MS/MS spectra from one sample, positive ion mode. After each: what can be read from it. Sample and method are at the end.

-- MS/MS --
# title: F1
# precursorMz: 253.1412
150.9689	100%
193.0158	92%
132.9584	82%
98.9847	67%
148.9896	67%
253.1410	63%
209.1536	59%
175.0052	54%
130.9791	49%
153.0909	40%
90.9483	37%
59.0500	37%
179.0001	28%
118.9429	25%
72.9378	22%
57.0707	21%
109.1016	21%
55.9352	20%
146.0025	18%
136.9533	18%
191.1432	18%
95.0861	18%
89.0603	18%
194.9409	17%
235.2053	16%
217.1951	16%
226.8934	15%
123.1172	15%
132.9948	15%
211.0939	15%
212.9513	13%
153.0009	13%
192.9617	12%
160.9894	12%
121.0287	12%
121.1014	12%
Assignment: By mass alone: 123.1172 C9H15+, 109.1016 C8H13+, 95.0861 C7H11+, 89.0603 C4H9O2+, 59.0500 C3H7O+, 57.0707 C4H9+. RT = 283 s

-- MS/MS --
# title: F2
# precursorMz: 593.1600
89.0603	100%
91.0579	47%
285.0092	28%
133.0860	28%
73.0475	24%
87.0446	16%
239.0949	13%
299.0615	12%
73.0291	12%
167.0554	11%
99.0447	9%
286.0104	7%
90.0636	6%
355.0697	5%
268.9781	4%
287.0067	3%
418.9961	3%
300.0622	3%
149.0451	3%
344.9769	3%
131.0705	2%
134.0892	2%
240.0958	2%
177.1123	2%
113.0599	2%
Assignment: By mass alone: 99.0447 C5H7O2+, 89.0603 C4H9O2+, 87.0446 C4H7O2+, 73.0291 C3H5O2+. RT = 280 s

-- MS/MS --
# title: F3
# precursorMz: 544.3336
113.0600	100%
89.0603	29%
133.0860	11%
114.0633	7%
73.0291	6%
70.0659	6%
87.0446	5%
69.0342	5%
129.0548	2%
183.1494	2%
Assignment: By mass alone: 113.0600 C6H9O2+, 89.0603 C4H9O2+, 87.0446 C4H7O2+, 73.0291 C3H5O2+, 70.0659 C4H8N+. RT = 279 s

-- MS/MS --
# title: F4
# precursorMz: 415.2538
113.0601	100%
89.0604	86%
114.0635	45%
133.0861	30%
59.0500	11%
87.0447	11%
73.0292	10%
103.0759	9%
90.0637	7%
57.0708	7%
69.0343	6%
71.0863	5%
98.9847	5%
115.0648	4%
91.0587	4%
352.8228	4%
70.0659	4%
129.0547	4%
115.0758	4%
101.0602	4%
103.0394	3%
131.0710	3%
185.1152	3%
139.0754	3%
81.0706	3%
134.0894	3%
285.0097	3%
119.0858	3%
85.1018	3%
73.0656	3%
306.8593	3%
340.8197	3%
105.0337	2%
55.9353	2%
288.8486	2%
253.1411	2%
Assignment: By mass alone: 133.0861 C6H13O3+, 113.0601 C6H9O2+, 103.0759 C5H11O2+, 89.0604 C4H9O2+, 87.0447 C4H7O2+, 73.0292 C3H5O2+, 69.0343 C4H5O+. RT = 285 s

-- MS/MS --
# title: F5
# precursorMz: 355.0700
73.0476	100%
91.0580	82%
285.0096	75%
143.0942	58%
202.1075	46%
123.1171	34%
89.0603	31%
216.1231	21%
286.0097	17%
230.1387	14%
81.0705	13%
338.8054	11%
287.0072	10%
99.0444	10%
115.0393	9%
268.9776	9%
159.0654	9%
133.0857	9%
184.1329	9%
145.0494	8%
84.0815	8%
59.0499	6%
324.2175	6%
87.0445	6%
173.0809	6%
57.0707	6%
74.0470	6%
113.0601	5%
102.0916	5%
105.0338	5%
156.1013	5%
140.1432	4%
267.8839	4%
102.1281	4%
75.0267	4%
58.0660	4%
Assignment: Likely siloxane background ion. Confidence 0.95. RT = 283 s

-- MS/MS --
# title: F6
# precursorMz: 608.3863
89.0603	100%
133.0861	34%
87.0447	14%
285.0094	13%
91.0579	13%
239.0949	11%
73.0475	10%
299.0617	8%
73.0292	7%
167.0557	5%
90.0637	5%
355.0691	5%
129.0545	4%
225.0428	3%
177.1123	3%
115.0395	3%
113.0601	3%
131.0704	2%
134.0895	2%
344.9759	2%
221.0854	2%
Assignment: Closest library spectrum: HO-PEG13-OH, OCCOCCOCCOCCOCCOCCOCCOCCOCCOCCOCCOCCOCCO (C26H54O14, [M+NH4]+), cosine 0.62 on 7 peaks; too weak to name it. By mass alone: 89.0603 C4H9O2+, 87.0447 C4H7O2+, 73.0292 C3H5O2+. RT = 285 s

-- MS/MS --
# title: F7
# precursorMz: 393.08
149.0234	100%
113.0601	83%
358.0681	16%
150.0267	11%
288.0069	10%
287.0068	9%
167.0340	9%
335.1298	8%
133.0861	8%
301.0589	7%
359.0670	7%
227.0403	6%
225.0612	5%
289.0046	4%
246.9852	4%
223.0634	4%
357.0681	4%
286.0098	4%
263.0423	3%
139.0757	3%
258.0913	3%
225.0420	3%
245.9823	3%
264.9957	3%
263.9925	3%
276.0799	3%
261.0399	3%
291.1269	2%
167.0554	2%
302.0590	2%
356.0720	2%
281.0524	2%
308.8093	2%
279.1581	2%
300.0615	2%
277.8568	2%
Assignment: By mass alone: 133.0861 C6H13O3+, 113.0601 C6H9O2+. RT = 284 s

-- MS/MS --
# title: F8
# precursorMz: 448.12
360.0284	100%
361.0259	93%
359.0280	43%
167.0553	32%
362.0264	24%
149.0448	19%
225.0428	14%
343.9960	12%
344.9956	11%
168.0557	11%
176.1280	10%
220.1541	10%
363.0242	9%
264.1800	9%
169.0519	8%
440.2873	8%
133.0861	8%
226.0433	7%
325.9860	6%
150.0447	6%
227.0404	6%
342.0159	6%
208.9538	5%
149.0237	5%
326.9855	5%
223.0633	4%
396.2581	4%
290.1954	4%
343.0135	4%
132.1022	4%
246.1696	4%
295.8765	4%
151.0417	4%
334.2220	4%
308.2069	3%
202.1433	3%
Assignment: By mass alone: 168.0557 C10H6N3+, 133.0861 C6H13O3+. RT = 280 s

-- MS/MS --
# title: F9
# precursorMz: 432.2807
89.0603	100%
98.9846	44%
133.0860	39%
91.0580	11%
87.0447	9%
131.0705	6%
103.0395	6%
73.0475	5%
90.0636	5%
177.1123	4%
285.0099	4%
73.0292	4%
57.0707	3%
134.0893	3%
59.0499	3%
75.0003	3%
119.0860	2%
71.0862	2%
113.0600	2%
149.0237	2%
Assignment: By mass alone: 131.0705 C6H11O3+, 103.0395 C4H7O3+, 89.0603 C4H9O2+, 87.0447 C4H7O2+. RT = 284 s

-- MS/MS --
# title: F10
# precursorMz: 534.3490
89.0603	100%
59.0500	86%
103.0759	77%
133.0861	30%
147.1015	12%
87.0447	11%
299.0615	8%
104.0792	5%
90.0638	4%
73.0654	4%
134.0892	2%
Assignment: By mass alone: 103.0759 C5H11O2+, 89.0603 C4H9O2+, 87.0447 C4H7O2+, 59.0500 C3H7O+. RT = 286 s

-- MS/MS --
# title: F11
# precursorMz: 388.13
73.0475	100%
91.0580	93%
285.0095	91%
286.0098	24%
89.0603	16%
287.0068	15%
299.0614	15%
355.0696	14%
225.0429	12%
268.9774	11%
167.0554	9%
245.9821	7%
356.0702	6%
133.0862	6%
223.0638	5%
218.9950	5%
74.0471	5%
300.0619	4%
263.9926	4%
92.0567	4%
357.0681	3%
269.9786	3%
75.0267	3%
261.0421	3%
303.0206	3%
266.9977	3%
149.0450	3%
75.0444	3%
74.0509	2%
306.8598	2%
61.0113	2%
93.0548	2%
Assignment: Likely siloxane background ion. Confidence 0.95. RT = 286 s

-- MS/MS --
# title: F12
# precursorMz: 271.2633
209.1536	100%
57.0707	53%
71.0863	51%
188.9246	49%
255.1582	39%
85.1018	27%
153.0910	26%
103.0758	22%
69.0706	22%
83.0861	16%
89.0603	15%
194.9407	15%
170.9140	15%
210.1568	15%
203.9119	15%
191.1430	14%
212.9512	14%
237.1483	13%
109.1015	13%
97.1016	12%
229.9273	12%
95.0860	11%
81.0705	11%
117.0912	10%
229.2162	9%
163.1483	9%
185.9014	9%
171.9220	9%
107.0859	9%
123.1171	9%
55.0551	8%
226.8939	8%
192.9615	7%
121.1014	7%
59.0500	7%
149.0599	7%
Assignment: By mass alone: 117.0912 C6H13O2+, 103.0758 C5H11O2+, 97.1016 C7H13+, 89.0603 C4H9O2+, 85.1018 C6H13+, 83.0861 C6H11+, 71.0863 C5H11+, 69.0706 C5H9+. RT = 284 s

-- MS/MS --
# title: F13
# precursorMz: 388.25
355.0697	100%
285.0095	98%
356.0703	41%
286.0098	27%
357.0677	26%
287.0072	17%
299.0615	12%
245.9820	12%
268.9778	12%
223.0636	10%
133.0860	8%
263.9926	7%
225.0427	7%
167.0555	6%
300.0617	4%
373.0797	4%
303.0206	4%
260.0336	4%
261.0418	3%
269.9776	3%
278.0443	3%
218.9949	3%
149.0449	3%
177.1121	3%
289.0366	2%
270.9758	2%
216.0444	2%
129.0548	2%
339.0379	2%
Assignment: Likely siloxane background ion. Confidence 0.95. RT = 284 s

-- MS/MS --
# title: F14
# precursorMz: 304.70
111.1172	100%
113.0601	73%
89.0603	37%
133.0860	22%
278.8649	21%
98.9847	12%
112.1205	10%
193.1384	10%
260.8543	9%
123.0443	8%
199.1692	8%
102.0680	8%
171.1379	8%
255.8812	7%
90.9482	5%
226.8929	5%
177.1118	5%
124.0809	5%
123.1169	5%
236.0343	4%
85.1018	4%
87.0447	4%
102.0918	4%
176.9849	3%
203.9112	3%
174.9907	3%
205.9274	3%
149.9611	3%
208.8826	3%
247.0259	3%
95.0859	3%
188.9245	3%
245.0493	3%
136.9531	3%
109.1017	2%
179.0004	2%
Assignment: By mass alone: 89.0603 C4H9O2+. RT = 280 s

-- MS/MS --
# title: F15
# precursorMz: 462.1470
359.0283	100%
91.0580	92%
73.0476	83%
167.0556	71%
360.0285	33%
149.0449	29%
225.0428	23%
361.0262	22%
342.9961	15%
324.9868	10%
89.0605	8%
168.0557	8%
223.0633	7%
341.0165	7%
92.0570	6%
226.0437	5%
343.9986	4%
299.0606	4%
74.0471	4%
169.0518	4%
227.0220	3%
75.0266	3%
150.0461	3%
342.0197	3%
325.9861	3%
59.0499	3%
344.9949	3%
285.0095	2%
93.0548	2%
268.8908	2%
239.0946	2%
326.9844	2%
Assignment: Likely siloxane background ion. Confidence 0.95. RT = 283 s

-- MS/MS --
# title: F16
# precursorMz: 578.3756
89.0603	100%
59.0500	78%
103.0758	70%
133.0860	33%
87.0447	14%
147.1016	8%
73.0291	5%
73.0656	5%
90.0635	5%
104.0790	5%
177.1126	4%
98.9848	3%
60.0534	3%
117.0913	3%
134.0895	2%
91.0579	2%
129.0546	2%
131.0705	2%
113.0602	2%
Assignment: By mass alone: 103.0758 C5H11O2+, 89.0603 C4H9O2+, 87.0447 C4H7O2+, 73.0656 C4H9O+, 73.0291 C3H5O2+, 59.0500 C3H7O+. RT = 284 s

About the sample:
Source: Theonella swinhoei
Instrument: Q Exactive
Preparation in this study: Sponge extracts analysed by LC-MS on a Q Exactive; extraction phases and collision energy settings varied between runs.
Data set: Theonella swinhoei (white chemotype)
